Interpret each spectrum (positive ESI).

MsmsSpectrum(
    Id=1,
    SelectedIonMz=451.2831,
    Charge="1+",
    peaks={55.055: (2078, "C4H7+"), 67.054: (1958, "C5H7+"), 69.070: (3770, "C5H9+"), 81.070: (2871, "C6H9+"), 83.086: (2622, "C6H11+"), 95.086: (3157, "C7H11+"), 98.984: (5830, "H4O4P+"), 155.011: (10000, "C3H8O5P+"), 279.269: (2474, "C19H35O+"), 353.306: (6064, "C22H41O3+ (H3PO4 lost)")}
)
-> Tentatively the lipid LPA 19:1 (C22H43O7P, [M+H]+). Estimated probability 0.58. Retention time: 452 s.

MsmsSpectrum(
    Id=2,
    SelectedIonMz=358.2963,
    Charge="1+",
    peaks={67.055: (1777, "C5H7+"), 69.070: (1865, "C5H9+"), 81.070: (2411, "C6H9+"), 83.086: (1942, "C6H11+"), 93.070: (2181, "C7H9+"), 95.086: (2976, "C7H11+"), 121.101: 3682, 135.117: (2219, "C10H15+"), 291.233: (10000, "C19H31O2+ (CH9NO2 lost)"), 327.254: (9131, "C19H35O4+ (CH5N lost)")}
)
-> Tentatively the lipid FA 19:2;O2 methyl ester (C20H36O4, [M+NH4]+). Estimated probability 0.52. Retention time: 450 s.

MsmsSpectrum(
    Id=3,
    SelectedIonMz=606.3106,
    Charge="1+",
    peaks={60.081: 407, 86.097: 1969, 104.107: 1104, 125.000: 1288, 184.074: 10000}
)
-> Small ions: 104.107 C5H14NO+, 86.097 C5H12N+. Tentative formulas, best first: C32H50NO6P2+ 0.35. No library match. Retention time: 448 s.

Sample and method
Source given for the study: community of bacterial strains
Mass spectrometer: Q Exactive Plus
Extract: ethyl acetate
Material: bacterial culture ethyl acetate extract
Method: Q Exactive Plus, C18, positive mode
Setting: sponge outer cup
Medium: marine broth
Title: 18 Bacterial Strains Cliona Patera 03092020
